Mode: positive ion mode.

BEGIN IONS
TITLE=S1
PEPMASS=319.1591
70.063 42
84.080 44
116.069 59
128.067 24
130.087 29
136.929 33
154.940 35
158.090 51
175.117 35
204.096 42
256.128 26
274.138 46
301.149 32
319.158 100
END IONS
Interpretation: Ranked ion formulas (unconfirmed): C12H23N4O6+ (score 0.71, explains 59%). Top candidate: [M+H]+ of C12H22N4O6. Under C12H23N4O6+: main product ions: 301.149 C12H21N4O5+, 274.138 C11H20N3O5+, 256.128 C11H18N3O4+, 204.096 C7H14N3O4+, 175.117 C6H15N4O2+, 158.090 C6H12N3O2+, 116.069 C5H10NO2+, 84.080 C5H10N+. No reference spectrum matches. Elutes at 0.2 min.

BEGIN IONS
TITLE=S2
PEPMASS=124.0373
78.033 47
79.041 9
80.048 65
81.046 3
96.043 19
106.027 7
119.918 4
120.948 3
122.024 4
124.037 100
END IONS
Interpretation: Mass differences fit H2O to 106.027, CO2 to 80.048, CH2O2 to 78.033. Low-mass fragments fit 96.043 C5H6NO+, 80.048 C5H6N+, 78.033 C5H4N+. No confident formula. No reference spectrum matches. Elutes at 0.3 min.

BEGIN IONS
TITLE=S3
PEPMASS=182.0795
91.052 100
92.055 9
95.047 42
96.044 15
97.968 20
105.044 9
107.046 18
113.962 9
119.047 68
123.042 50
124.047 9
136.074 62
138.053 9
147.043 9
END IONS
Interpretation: Likely Tyrosine, NC(Cc1ccc(O)cc1)C(=O)O (C9H11NO3, [M+H]+). Class: Carboxylic acids and derivatives. A better scan would help confirm this. (p = 0.83). Elutes at 0.3 min.
Annotated peaks: 91.052 = C7H7+ benzyl/tropylium | 95.047 = C6H7O+ from *c1ccc(O)cc1 | 119.047 = C8H7O+ (loss of CH5NO2) | 123.042 = C7H7O2+ (loss of C2H5NO) | 136.074 = C8H10NO+ tyrosine immonium | 138.053 = C7H8NO2+ (loss of C2H4O) | 147.043 = C9H7O2+ (loss of H2O + NH3)
Structure candidates for C9H11NO3 [M+H]+, most likely first: Tyrosine, NC(Cc1ccc(O)cc1)C(=O)O 0.83 | other 0.17

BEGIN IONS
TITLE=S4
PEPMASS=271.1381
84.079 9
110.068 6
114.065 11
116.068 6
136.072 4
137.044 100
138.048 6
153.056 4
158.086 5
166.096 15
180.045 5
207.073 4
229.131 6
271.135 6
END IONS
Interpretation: C11H19N4O4+; most likely C11H18N4O4 as [M+H]+. No structure assigned. Class: Carboxylic acids and derivatives. A better scan would help confirm this. (p = 0.87). Elutes at 0.4 min.
Annotated peaks: 114.065 = C4H8N3O+ | 137.044 = C5H5N4O+ | 166.096 = C8H12N3O+ | 271.135 = C11H19N4O4+ precursor
Structure candidates for C11H18N4O4 [M+H]+, most likely first: CC(=O)NC(CCCNc1nc(O)c(C)[nH]1)C(=O)O 0.40 | other 0.60

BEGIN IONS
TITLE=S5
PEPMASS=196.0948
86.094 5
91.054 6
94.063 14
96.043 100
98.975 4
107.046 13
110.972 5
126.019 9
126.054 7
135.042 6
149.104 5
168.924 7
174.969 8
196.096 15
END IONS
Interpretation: The ion is C10H14NO3+. A better scan would help confirm this. (p = 0.97). Elutes at 0.4 min.
Annotated peaks: 91.054 = C7H7+ | 94.063 = C6H8N+ | 96.043 = C5H6NO+ | 126.054 = C6H8NO2+ (loss of C4H6O) | 135.042 = C8H7O2+ (loss of C2H7NO) | 196.096 = C10H14NO3+ precursor

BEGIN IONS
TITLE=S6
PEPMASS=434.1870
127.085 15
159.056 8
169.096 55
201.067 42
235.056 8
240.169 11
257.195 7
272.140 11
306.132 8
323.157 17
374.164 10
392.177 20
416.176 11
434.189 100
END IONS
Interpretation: Mass differences fit C2H4O2 to 374.164. Low-mass fragments fit 169.096 C8H13N2O2+. No confident formula. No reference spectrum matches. Elutes at 0.4 min.

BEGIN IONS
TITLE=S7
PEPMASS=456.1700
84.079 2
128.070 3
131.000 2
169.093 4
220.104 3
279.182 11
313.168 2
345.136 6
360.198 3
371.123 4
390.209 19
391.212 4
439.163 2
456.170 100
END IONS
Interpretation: Low-mass fragments fit 128.070 C6H10NO2+, 84.079 C5H10N+. No confident formula. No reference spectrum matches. Elutes at 0.4 min.

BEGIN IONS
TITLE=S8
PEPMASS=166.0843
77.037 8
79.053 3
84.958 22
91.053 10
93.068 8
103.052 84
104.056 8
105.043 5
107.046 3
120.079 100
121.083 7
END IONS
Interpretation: Best ion formula, uncertain: C9H12NO2+. A better scan would help confirm this. (p = 0.66). Elutes at 0.5 min.
Annotated peaks: 77.037 = C6H5+ (loss of C3H7NO2) | 91.053 = C7H7+ (loss of C2H5NO2) | 93.068 = C7H9+ (loss of C2H3NO2) | 103.052 = C8H7+ (loss of CH5NO2) | 120.079 = C8H10N+ (loss of CH2O2)
Structure candidates for C9H11NO2 [M+H]+, most likely first: Phenylalanine, NC(Cc1ccccc1)C(=O)O 0.19 | other 0.81

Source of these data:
Source: Mus musculus
Mass spectrometer: maXis
Preparation in this study: Samples extracted in 1:1 methanol/water with sulfamethazine, homogenized, dried and resuspended with sulfadimethoxine; C18 reversed-phase UHPLC-MS/MS on a Q-Exactive.
Study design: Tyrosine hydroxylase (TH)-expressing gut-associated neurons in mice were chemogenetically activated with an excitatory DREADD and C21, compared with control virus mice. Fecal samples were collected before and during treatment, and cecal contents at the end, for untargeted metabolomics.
Treatment: activating DREADD virus with C21
Genotype: TH-Cre
Material: feces
Time: day 9 of C21
